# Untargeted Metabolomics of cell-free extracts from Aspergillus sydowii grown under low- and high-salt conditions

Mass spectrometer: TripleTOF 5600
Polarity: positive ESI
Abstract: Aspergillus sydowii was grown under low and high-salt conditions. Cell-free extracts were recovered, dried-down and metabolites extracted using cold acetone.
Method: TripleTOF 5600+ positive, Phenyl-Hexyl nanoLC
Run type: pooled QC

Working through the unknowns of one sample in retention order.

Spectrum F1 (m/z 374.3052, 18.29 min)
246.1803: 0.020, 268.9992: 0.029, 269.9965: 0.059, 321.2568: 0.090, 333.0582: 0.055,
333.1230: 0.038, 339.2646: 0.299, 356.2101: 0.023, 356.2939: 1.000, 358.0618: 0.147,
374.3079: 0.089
Ion formula probably C24H40NO2+. Confidence 0.64.
Structure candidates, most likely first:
  CC(CCC(N)=O)C1CCC2C3CC=C4CC(O)CCC4(C)C3CCC12C as [M+H]+, p=0.30
  CC(CCC(N)=O)C1CCC2C3CCC4CC(O)CCC4(C)C3CC(O)C12C as [M+H-H2O]+, p=0.16
  none of these, p=0.54
Fragment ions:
  321.2568: C24H33+ (loss of 2 H2O + NH3)
  356.2939: C24H38NO+ (loss of H2O)
  374.3079: C24H40NO2+ (precursor)

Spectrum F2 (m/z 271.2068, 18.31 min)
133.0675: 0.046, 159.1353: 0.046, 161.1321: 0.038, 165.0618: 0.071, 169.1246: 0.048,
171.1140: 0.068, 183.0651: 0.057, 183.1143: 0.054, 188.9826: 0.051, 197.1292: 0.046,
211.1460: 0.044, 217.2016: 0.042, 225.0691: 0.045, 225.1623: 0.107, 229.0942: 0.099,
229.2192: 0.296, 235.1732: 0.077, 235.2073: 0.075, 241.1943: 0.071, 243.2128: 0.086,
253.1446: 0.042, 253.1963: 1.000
Neutral losses: H2O to 253.1963. Candidate ion formulas, none certain: C19H27O+, score 0.87. Under C19H27O+: assigned ions: 253.1963 C19H25+, 243.2128 C18H27+, 241.1943 C18H25+, 225.1623 C17H21+. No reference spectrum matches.

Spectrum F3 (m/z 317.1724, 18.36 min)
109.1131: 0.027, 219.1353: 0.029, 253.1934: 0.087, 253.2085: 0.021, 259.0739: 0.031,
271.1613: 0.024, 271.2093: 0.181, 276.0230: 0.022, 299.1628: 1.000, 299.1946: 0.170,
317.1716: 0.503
Ion formula probably C17H26NaO4+. Confidence 0.65.
Structure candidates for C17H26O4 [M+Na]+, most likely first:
  2-decyl-4,6-dihydroxybenzoic acid, CCCCCCCCCCc1cc(O)cc(O)c1C(=O)O, p=0.12
  CCCCCCCCCc1cc(OC)cc(O)c1C(=O)O (in silico), p=0.08
  4-decyl-2,3-dihydroxybenzoic acid, CCCCCCCCCCc1ccc(C(=O)O)c(O)c1O, p=0.07
  2-hydroxy-6-(10-hydroxydecyl)benzoic acid, O=C(O)c1c(O)cccc1CCCCCCCCCCO, p=0.04
  3-decyl-2,6-dihydroxybenzoic acid, CCCCCCCCCCc1ccc(O)c(C(=O)O)c1O, p=0.03
  none of these, p=0.66
Fragment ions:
  299.1628: C17H24NaO3+ (loss of H2O)
  317.1716: C17H26NaO4+ (precursor)

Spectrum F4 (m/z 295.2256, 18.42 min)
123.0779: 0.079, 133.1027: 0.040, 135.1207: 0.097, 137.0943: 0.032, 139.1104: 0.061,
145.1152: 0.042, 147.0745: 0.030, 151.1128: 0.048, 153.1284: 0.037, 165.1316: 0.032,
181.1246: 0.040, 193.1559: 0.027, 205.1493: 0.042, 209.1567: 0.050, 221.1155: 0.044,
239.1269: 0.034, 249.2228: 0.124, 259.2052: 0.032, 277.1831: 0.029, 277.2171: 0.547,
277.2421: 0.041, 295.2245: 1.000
Likely formula C18H30O3 ([M+H]+, ion C18H31O3+). Confidence 0.81.
Fragment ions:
  133.1027: C10H13+
  151.1128: C10H15O+
  153.1284: C10H17O+
  181.1246: C11H17O2+
  249.2228: C17H29O+ (loss of CH2O2)
  259.2052: C18H27O+ (loss of 2 H2O)
  277.2171: C18H29O2+ (loss of H2O)
  295.2245: C18H31O3+ (precursor)

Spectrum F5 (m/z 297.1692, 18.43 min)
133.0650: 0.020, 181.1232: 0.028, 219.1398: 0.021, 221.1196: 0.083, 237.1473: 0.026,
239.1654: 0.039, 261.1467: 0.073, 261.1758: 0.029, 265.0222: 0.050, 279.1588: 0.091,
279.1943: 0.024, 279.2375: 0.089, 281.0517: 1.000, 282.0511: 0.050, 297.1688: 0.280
Likely siloxane background ion. Confidence 0.95.

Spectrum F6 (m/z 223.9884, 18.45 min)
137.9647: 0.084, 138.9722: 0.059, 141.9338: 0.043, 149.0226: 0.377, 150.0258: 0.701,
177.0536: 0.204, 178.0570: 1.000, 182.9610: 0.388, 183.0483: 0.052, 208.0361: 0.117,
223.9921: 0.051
Likely inorganic or metal-containing ion. This scan alone may not settle the call. Confidence 0.77.

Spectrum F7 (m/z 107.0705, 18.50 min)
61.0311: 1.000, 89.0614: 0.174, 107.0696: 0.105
Likely formula C4H10O3 ([M+H]+, ion C4H11O3+). Some main peaks are unassigned, so the spectrum may be mixed.

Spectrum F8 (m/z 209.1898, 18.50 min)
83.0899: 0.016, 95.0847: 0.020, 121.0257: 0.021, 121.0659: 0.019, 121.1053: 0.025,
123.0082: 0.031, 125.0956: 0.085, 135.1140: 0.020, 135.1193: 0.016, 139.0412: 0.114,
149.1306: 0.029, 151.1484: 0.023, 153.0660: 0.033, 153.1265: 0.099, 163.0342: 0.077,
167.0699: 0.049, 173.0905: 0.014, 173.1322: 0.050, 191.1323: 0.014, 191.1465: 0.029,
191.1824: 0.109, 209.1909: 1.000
Ion formula probably C14H25O+.

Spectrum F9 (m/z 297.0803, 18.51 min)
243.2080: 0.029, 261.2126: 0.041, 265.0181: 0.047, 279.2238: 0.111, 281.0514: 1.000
Likely siloxane background ion. Confidence 0.95.

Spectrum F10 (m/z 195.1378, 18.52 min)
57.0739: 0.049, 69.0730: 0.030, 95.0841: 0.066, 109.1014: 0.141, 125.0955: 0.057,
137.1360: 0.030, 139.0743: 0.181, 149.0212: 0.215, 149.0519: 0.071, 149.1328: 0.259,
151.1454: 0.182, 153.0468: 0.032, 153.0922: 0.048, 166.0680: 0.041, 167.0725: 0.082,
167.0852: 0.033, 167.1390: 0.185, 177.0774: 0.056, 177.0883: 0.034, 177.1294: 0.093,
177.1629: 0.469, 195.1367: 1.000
Ion formula C12H19O2+; adduct and structure open. This scan alone may not settle the call.

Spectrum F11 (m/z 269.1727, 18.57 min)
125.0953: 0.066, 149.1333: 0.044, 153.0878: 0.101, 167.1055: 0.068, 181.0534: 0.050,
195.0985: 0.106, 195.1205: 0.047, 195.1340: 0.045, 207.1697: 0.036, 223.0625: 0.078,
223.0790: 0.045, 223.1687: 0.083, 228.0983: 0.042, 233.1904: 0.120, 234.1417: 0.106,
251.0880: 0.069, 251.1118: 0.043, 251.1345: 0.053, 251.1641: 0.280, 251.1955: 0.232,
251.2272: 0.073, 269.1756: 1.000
Ion formula probably C15H25O4+. This scan alone may not settle the call.

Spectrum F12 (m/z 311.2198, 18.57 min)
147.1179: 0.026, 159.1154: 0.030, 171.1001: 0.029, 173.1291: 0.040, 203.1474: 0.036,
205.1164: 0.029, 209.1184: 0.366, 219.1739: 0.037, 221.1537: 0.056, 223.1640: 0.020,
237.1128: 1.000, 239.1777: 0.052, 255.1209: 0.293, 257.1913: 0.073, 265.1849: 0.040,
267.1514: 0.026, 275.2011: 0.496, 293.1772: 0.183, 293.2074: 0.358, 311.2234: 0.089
Ion formula C18H31O4+; adduct and structure open. This scan alone may not settle the call.

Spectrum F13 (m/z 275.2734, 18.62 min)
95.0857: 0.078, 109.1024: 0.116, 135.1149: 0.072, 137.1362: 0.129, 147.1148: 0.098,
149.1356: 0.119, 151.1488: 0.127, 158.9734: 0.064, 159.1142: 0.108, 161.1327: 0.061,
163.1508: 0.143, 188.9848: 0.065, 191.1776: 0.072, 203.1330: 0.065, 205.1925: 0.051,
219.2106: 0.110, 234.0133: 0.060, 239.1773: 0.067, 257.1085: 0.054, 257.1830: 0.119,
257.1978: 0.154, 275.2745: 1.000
Ion formula C20H35+; adduct and structure open. This scan alone may not settle the call.

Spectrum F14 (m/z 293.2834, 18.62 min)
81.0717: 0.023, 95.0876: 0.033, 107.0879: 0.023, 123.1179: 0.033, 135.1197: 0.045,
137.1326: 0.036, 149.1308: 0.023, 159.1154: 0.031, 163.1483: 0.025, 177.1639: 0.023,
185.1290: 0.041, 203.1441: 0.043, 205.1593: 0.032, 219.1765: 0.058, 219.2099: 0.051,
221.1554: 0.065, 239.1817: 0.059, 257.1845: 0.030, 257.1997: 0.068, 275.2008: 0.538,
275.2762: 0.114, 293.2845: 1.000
Ion formula C20H37O+; adduct and structure open. This scan alone may not settle the call.

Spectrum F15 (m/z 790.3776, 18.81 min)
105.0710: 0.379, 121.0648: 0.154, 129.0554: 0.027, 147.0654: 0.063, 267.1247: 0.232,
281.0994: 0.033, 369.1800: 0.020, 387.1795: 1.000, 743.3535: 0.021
Ion formula probably C44H56NO12+. This ion alone may not settle the call. Confidence 0.71.
Fragment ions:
  105.0710: C8H9+
  121.0648: C8H9O+
  147.0654: C6H11O4+
  267.1247: C14H19O5+
  387.1795: C22H27O6+

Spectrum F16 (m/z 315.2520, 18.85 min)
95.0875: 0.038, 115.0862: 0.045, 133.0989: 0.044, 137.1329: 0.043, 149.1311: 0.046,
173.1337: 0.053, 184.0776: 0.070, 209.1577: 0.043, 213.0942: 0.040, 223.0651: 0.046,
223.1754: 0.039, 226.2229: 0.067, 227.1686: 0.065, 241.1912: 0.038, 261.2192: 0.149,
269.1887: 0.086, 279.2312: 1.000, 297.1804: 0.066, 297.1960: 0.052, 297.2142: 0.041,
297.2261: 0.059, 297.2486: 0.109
Likely formula C18H34O4 ([M+H]+, ion C18H35O4+). Class: Fatty Acyls. Confidence 0.84.
Fragment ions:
  137.1329: C10H17+
  173.1337: C13H17+
  279.2312: C18H31O2+ (loss of 2 H2O)

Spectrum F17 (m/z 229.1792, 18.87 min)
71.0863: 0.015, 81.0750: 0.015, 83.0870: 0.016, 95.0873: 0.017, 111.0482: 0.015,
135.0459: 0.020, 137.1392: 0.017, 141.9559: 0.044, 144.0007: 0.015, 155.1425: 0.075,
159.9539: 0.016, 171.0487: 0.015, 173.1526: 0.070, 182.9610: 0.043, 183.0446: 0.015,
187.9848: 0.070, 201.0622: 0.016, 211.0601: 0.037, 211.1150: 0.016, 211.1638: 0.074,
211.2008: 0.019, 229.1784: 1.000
Ion formula probably C13H25O3+.

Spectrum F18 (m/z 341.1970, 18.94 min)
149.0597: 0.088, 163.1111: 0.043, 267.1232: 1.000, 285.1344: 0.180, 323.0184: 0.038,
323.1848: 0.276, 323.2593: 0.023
Likely formula C18H28O6 ([M+H]+, ion C18H29O6+). This scan alone may not settle the call. Confidence 0.87.
Structure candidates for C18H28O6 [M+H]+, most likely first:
  CC(C)(C)c1cc(CCC(=O)OCC(CO)(CO)CO)ccc1O (in silico), p=0.17
  none of these, p=0.83
Fragment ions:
  149.0597: C9H9O2+
  163.1111: C11H15O+
  267.1232: C14H19O5+ (loss of C4H10O)
  285.1344: C14H21O6+ (loss of C4H8)
  323.1848: C18H27O5+ (loss of H2O)

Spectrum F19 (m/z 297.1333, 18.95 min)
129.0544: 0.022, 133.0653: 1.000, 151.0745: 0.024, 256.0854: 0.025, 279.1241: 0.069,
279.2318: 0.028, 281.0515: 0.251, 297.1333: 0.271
Ion formula probably C15H21O6+. May be an in-source fragment. Confidence 0.84.
Fragment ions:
  133.0653: C9H9O+
  279.1241: C15H19O5+ (loss of H2O)
  297.1333: C15H21O6+ (precursor)

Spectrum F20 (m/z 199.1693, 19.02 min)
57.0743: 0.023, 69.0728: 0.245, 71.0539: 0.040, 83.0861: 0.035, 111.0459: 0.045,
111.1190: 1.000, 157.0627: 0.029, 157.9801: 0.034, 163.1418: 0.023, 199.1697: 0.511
Ion formula C12H23O2+; adduct and structure open. This ion alone may not settle the call. Some main peaks are unassigned, so the spectrum may be mixed.

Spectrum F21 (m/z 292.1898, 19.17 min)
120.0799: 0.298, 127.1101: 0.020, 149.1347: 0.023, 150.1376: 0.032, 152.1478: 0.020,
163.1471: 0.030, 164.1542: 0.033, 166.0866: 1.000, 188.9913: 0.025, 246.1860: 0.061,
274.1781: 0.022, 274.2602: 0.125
Tentatively Phe-C8:0, CCCCCCCC(=O)NC(Cc1ccccc1)C(=O)O (C17H25NO3, [M+H]+). Confidence 0.52.
Structure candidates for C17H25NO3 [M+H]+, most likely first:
  Phe-C8:0, CCCCCCCC(=O)NC(Cc1ccccc1)C(=O)O, p=0.52
  none of these, p=0.48
Fragment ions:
  120.0799: C8H10N+
  166.0866: C9H12NO2+
  246.1860: C16H24NO+ (loss of CH2O2)

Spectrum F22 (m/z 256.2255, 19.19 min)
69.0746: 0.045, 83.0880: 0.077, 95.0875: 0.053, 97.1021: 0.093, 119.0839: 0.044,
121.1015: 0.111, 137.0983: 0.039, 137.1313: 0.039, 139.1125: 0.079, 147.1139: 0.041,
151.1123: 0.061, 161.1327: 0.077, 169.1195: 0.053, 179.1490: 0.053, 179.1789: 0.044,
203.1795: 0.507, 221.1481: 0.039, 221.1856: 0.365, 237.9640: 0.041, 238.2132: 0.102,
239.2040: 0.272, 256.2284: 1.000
Ion formula probably C15H30NO2+.
